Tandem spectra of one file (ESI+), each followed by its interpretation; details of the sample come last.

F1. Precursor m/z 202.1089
    80.6889|5
    161.0824|100 (C8H9N4+ loss of C2H3N)
    179.0928|55
    202.1081|11 (precursor)
Annotation: Best ion formula, uncertain: C10H12N5+. Estimated probability 0.85. Retention 0.2 min.

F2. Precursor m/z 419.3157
    57.0706|51 (C4H9+)
    71.0862|100 (C5H11+)
    85.1017|41 (C6H13+)
    149.0234|87 (C8H5O3+)
    232.2334|6
    278.9178|6
Annotation: Likely formula C26H42O4 ([M+H]+, ion C26H43O4+). Likely class: Benzene and substituted derivatives. Estimated probability 0.98. Retention 0.2 min.
Chance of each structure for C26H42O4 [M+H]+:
Diisononyl phthalate, CC(C)CCCCCCOC(=O)c1ccccc1C(=O)OCCCCCCC(C)C (30%)
Bis(3,5,5-trimethylhexyl) phthalate, CC(CCOC(=O)c1ccccc1C(=O)OCCC(C)CC(C)(C)C)CC(C)(C)C (5%)
bis(2,4-dimethylheptyl) benzene-1,2-dicarboxylate, CCCC(C)CC(C)COC(=O)c1ccccc1C(=O)OCC(C)CC(C)CCC (3%)
not listed (62%)

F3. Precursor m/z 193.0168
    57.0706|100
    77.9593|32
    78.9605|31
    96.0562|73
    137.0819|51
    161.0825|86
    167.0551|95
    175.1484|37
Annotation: Likely magnesium adduct ion: MgC8H9O2S+. This scan alone may not settle the call. Estimated probability 0.92. Retention 0.2 min.

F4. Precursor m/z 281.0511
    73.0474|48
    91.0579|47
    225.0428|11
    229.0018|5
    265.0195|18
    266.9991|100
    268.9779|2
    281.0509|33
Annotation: Likely siloxane background ion. Estimated probability 0.95. Retention 0.1 min.

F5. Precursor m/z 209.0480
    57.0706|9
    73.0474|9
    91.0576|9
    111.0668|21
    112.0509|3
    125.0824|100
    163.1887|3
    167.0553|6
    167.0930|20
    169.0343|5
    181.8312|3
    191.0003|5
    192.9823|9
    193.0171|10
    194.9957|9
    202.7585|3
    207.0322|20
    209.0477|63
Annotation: Likely siloxane background ion. This scan alone may not settle the call. Estimated probability 0.93. Retention 0.1 min.

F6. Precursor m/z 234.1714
    56.9197|6
    57.0707|40 (C4H9+)
    62.0031|6 (C4N+)
    69.0452|9 (C3H5N2+)
    88.0222|10
    95.0606|14 (C5H7N2+)
    98.0969|8 (C6H12N+)
    137.0822|86 (C6H9N4+ loss of C6H11N)
    161.0822|100 (C8H9N4+ loss of C4H11N)
    178.1087|45 (C8H12N5+ loss of C4H8)
    179.0920|7
    211.0269|23
    224.7543|9
    227.0227|50
    229.7455|6
    234.1713|22 (precursor)
Annotation: Likely formula C12H19N5 ([M+H]+, ion C12H20N5+). Estimated probability 0.74. Retention 0.2 min.

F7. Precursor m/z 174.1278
    88.0218|22
    118.0653|9 (C8H8N+ loss of C4H8)
    132.0809|29 (C9H10N+ loss of C3H6)
    145.0891|5 (C10H11N+•)
    158.0963|8 (C11H12N+ loss of CH4)
    159.1043|6 (C11H13N+•)
    167.0556|9
    174.1279|100 (precursor)
Annotation: Likely 2,2,4-Trimethyl-1,2-dihydroquinoline, CC1=CC(C)(C)Nc2ccccc21 or a close isomer (C12H15N, [M+H]+). Estimated probability 0.71. Retention 0.2 min.
Chance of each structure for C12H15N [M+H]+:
2,2,4-Trimethyl-1,2-dihydroquinoline, CC1=CC(C)(C)Nc2ccccc21 (42%)
not listed (58%)

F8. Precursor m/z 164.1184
    56.6267|3
    82.0659|20 (C5H8N+ loss of C4H6N2)
    84.5286|2
    123.0919|55 (C7H11N2+ loss of C2H3N)
    164.1184|100 (precursor)
Annotation: The ion is C9H14N3+. Estimated probability 1.00. Retention 0.3 min.

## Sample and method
Source given for the study: environmental samples
Acquired on: Q Exactive
Setting: shipboard incubation experiment
Material: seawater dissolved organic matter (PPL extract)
Method: LC-MS/MS positive mode, Q Exactive
Study: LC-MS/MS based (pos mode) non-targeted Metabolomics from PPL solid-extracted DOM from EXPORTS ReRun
